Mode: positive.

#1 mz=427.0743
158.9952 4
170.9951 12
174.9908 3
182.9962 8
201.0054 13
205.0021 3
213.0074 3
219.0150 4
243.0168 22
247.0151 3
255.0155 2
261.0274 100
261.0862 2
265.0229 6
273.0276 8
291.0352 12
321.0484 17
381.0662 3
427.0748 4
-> Reads as metal adduct ion. Observed at 1.4 min.

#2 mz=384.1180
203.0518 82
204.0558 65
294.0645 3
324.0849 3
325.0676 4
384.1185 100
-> Neutral losses: C6H12O6 to 204.0558. Ranked ion formulas (unconfirmed): C19H18N3O6+, score 0.12; C17H17F3N3O4+, score 0.11. Observed at 1.2 min.

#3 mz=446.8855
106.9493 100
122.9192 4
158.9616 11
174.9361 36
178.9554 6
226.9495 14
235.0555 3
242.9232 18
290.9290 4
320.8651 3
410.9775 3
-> Reads as inorganic or metal-containing ion. Observed at 1.1 min.

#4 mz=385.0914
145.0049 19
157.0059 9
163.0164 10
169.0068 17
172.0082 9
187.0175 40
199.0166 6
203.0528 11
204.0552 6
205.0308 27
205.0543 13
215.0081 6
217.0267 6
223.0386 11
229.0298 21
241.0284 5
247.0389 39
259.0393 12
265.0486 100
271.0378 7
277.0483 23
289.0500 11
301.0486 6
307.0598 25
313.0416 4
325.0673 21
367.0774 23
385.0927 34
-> Neutral losses: H2O to 367.0774, C2H4O2 to 325.0673, C6H10O5 to 223.0386. Ranked ion formulas (unconfirmed): C12H21N2O10S+, score 0.50. Observed at 1.2 min.

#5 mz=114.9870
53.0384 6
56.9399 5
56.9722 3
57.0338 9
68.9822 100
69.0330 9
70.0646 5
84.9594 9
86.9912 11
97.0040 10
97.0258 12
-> Reads as inorganic or metal-containing ion. Observed at 1.5 min.

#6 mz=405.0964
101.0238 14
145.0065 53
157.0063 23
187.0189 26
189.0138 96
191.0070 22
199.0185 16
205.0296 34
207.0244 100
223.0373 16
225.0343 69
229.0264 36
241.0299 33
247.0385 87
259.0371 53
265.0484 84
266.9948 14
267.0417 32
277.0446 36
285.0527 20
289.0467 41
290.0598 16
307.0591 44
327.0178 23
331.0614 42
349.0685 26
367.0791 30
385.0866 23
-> Neutral losses: HF to 385.0866, C6H10O4 to 259.0371, C6H12O6 to 225.0343. Ranked ion formulas (unconfirmed): C21H18NaO7+, score 0.21. Observed at 1.2 min.

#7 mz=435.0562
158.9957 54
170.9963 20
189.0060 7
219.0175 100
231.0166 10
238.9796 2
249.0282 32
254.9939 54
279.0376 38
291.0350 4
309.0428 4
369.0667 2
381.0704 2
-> Reads as metal adduct ion. Observed at 1.2 min.

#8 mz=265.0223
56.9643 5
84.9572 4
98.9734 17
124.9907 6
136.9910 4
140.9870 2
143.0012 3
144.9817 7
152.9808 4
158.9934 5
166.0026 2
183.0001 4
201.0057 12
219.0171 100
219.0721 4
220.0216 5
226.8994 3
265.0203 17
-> Reads as metal adduct ion. Observed at 1.2 min.

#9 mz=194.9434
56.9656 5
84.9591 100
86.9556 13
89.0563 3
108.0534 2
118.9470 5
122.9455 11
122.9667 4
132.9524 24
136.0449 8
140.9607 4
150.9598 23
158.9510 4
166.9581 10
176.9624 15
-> Reads as inorganic or metal-containing ion. Observed at 0.9 min.

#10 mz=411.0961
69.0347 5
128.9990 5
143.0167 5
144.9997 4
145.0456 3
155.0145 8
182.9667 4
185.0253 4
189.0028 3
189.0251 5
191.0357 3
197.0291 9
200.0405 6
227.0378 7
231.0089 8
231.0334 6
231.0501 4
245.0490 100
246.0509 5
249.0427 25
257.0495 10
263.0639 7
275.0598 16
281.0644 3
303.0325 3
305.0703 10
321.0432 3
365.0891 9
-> Neutral losses: C6H10O5 to 249.0427. Ranked ion formulas (unconfirmed): C17H20N2O8P+, score 0.26. Observed at 1.5 min.

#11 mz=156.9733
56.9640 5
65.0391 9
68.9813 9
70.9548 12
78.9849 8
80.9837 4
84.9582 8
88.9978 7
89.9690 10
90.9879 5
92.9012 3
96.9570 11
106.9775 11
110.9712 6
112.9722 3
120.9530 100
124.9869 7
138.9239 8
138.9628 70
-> Reads as inorganic or metal-containing ion. A better scan would help confirm this. Observed at 0.9 min.

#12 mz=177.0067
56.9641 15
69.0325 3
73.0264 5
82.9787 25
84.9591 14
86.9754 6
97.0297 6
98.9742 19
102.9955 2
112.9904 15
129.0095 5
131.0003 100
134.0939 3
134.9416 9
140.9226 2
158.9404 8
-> Probably not a sample metabolite as such: calcium adduct ion, CaC4H9O5+. Observed at 1.3 min.

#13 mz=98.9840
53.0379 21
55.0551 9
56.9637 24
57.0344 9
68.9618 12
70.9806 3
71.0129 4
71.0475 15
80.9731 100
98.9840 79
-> Reads as inorganic or metal-containing ion. Observed at 1.3 min.

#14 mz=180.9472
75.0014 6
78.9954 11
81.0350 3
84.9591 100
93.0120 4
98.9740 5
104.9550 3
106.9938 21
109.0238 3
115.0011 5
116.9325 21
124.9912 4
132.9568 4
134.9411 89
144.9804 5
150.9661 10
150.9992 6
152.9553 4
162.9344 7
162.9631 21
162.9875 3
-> Reads as inorganic or metal-containing ion. Observed at 1.5 min.

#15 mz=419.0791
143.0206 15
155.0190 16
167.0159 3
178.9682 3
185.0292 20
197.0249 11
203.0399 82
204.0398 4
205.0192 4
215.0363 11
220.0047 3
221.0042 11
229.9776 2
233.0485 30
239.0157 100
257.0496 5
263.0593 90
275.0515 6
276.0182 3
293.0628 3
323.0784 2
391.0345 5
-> Neutral losses: C6H12O6 to 239.0157. Ranked ion formulas (unconfirmed): C15H19N2O10S+, score 0.09. Observed at 1.3 min.

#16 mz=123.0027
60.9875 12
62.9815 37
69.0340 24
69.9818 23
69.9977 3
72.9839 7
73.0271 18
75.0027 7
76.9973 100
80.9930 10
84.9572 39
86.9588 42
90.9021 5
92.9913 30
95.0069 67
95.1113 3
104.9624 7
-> Neutral losses: CO to 95.0069, CH2O to 92.9913, CH2O2 to 76.9973, C2H4O2 to 62.9815. Observed at 1.5 min.

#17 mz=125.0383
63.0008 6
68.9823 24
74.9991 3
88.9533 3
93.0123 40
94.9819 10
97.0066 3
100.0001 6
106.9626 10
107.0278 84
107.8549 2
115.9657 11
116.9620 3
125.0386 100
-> Probably not a sample metabolite as such: aluminium adduct ion, AlC2H10O4+. Observed at 1.5 min.

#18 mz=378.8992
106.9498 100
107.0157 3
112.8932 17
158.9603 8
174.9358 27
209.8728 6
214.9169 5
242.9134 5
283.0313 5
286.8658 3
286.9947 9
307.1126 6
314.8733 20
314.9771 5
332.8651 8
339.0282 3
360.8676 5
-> Reads as inorganic or metal-containing ion. A better scan would help confirm this. Observed at 1.1 min.

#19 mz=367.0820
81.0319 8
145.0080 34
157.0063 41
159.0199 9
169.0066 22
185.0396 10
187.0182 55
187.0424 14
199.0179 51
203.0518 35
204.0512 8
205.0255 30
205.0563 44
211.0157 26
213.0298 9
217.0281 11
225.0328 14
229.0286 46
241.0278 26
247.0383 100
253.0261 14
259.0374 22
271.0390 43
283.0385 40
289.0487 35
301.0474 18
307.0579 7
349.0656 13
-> Neutral losses: C6H10O5 to 205.0255, C6H12O6 to 187.0182. Ranked ion formulas (unconfirmed): C12H19N2O9S+, score 0.24. Observed at 1.4 min.

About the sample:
Instrument: 6545 Q-TOF LC/MS
Sample: run type: blank
Data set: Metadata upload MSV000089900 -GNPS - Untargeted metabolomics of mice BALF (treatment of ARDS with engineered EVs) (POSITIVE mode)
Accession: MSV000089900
